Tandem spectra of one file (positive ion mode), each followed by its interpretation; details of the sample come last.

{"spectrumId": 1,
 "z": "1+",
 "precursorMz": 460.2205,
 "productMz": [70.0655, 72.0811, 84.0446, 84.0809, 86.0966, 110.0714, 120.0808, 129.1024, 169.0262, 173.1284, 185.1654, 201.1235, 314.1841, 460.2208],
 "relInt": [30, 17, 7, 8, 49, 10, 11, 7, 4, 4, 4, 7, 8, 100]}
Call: C25H31N3NaO4+; most likely C25H31N3O4 as [M+Na]+. No structure assigned. It comes off at 172 s.
Candidates for C25H31N3O4 [M+Na]+, with the chance of each: Dicoumaroyl Spermidine, O=C(C=Cc1ccc(O)cc1)NCCCCNCCCNC(=O)C=Cc1ccc(O)cc1 (0.14) | O=C1CC(c2ccc(O)cc2)NCCCN(C(=O)C=Cc2ccc(O)cc2)CCCCN1 (0.13) | Lunarine, O=C1CCC23C=CC(=O)NCCCCNCCCNC(=O)C=Cc4ccc(c2c4)OC3C1 (0.08) | other (0.65)
Assigned peaks: 460.2208: C25H31N3NaO4+ precursor | 314.1841: C16H25N3NaO2+ | 201.1235: C9H17N2O3+ | 185.1654: C10H21N2O+ | 173.1284: C8H17N2O2+ | 169.0262: C9H6NaO2+ | 120.0808: C8H10N+ | 110.0714: C5H8N3+ | 86.0966: C5H12N+ | 84.0809: C5H10N+ | 84.0446: C4H6NO+ | 72.0811: C4H10N+ | 70.0655: C4H8N+

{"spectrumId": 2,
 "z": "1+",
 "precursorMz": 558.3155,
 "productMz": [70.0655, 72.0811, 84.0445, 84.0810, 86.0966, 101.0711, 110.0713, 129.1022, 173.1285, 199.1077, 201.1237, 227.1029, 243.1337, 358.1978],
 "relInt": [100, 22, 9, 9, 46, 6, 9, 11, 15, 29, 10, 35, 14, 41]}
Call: C25H44N5O9+; most likely C25H43N5O9 as [M+H]+. No structure assigned. It comes off at 169 s.
Assigned peaks: 358.1978: C16H28N3O6+ | 243.1337: C11H19N2O4+ | 227.1029: C10H15N2O4+ | 201.1237: C9H17N2O3+ | 199.1077: C9H15N2O3+ | 173.1285: C8H17N2O2+ | 110.0713: C5H8N3+ | 101.0711: C4H9N2O+ | 86.0966: C5H12N+ | 84.0810: C5H10N+ | 84.0445: C4H6NO+ | 72.0811: C4H10N+ | 70.0655: C4H8N+

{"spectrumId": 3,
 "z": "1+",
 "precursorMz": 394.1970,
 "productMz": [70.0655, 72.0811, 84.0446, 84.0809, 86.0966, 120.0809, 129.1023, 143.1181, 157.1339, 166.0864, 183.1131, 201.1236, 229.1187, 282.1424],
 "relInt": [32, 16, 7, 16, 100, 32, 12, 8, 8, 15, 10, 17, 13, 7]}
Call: C19H28N3O6+; most likely C19H27N3O6 as [M+H]+. No structure assigned. It comes off at 173 s.
Candidates for C19H27N3O6 [M+H]+, with the chance of each: Ile-Asp-Phe, CCC(C)C(N)C(=O)NC(CC(=O)O)C(=O)NC(Cc1ccccc1)C(=O)O (0.20) | Leu-Asp-Phe, CC(C)CC(N)C(=O)NC(CC(=O)O)C(=O)NC(Cc1ccccc1)C(=O)O (0.11) | other (0.69)
Assigned peaks: 229.1187: C10H17N2O4+ | 201.1236: C9H17N2O3+ | 183.1131: C9H15N2O2+ | 166.0864: C9H12NO2+ | 157.1339: C8H17N2O+ | 143.1181: C7H15N2O+ | 120.0809: C8H10N+ | 86.0966: C5H12N+ | 84.0809: C5H10N+ | 84.0446: C4H6NO+ | 72.0811: C4H10N+ | 70.0655: C4H8N+

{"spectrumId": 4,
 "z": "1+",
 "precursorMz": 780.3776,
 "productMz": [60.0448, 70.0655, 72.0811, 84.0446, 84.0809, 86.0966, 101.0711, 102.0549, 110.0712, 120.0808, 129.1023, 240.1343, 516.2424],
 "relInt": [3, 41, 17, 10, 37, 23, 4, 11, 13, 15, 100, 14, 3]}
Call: Small ions: 120.0808 C8H10N+, 110.0712 C5H8N3+, 102.0549 C4H8NO2+, 86.0966 C5H12N+, 84.0809 C5H10N+, 84.0446 C4H6NO+, 72.0811 C4H10N+, 70.0655 C4H8N+. Often a marker: 120.0808 (phenylalanine immonium), 86.0966 (leucine or isoleucine immonium), 84.0809 (lysine or pipecolate immonium); isomers are possible. No formula scored well. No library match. It comes off at 173 s.

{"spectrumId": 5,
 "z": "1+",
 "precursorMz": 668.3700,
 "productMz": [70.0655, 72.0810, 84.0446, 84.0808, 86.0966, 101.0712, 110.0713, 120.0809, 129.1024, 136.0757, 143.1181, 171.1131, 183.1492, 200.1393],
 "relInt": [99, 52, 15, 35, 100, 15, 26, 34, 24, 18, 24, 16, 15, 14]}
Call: Small ions: 171.1131 C8H15N2O2+, 143.1181 C7H15N2O+, 136.0757 C8H10NO+, 120.0809 C8H10N+, 110.0713 C5H8N3+, 101.0712 C4H9N2O+, 86.0966 C5H12N+, 84.0808 C5H10N+, 84.0446 C4H6NO+, 72.0810 C4H10N+, 70.0655 C4H8N+. Often a marker: 136.0757 (tyrosine immonium), 120.0809 (phenylalanine immonium), 110.0713 (histidine immonium); isomers are possible. No formula scored well. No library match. It comes off at 169 s.

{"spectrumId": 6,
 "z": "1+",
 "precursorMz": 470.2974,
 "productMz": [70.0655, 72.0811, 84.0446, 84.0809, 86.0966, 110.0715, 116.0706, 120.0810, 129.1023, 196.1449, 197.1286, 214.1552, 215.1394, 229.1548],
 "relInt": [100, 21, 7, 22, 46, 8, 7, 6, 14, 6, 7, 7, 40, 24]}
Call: Ion formula probably C22H40N5O6+. This scan alone may not settle the call. It comes off at 177 s.
Assigned peaks: 229.1548: C11H21N2O3+ | 215.1394: C10H19N2O3+ | 214.1552: C10H20N3O2+ | 197.1286: C10H17N2O2+ | 196.1449: C10H18N3O+ | 120.0810: C8H10N+ | 116.0706: C5H10NO2+ | 110.0715: C5H8N3+ | 86.0966: C5H12N+ | 84.0809: C5H10N+ | 84.0446: C4H6NO+ | 72.0811: C4H10N+ | 70.0655: C4H8N+

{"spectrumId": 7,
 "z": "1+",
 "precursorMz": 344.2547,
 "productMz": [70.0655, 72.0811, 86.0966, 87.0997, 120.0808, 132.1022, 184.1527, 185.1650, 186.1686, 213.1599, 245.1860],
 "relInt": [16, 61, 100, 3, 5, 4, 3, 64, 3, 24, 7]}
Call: Tentatively Val-Leu-Ile, CCC(C)C(NC(=O)C(CC(C)C)NC(=O)C(N)C(C)C)C(=O)O or a related isomer (C17H33N3O4, [M+H]+). Class: Polypeptides. It comes off at 170 s.
Candidates for C17H33N3O4 [M+H]+, with the chance of each: Val-Ile-Ile, CCC(C)C(NC(=O)C(NC(=O)C(N)C(C)C)C(C)CC)C(=O)O (0.06) | Val-Ile-Leu, CCC(C)C(NC(=O)C(N)C(C)C)C(=O)NC(CC(C)C)C(=O)O (0.04) | Val-Leu-Ile, CCC(C)C(NC(=O)C(CC(C)C)NC(=O)C(N)C(C)C)C(=O)O (0.03) | other (0.87)
Assigned peaks: 245.1860: C12H25N2O3+ loss of C5H9NO | 213.1599: C11H21N2O2+ | 185.1650: C10H21N2O+ | 120.0808: C8H10N+ | 86.0966: C5H12N+ | 72.0811: C4H10N+ | 70.0655: C4H8N+

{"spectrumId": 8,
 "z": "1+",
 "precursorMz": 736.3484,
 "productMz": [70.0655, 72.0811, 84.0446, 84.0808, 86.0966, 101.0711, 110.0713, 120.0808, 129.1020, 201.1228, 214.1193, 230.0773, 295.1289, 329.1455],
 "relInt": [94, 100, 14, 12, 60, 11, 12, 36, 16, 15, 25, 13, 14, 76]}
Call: C33H50N7O12+; most likely C33H49N7O12 as [M+H]+. No structure assigned. It comes off at 178 s.
Candidates for C33H49N7O12 [M+H]+, with the chance of each: CCC(C)C(NC(=O)C(CC(=O)O)NC(=O)C(CC(N)=O)NC(=O)C(N)C(C)C)C(=O)NC(Cc1ccccc1)C(=O)NC(CCC(=O)O)C(=O)O (in silico) (0.10) | other (0.90)
Assigned peaks: 295.1289: C14H19N2O5+ | 230.0773: C8H12N3O5+ | 214.1193: C9H16N3O3+ | 201.1228: C9H17N2O3+ | 120.0808: C8H10N+ | 110.0713: C5H8N3+ | 101.0711: C4H9N2O+ | 86.0966: C5H12N+ | 84.0808: C5H10N+ | 84.0446: C4H6NO+ | 72.0811: C4H10N+ | 70.0655: C4H8N+

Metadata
Organism: Mus musculus
MS platform: Q Exactive
Method: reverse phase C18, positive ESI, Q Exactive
Material: jejunum
Extract: methanol-water (1:1)
Title: ABX 3D Mouse Plates 1-16
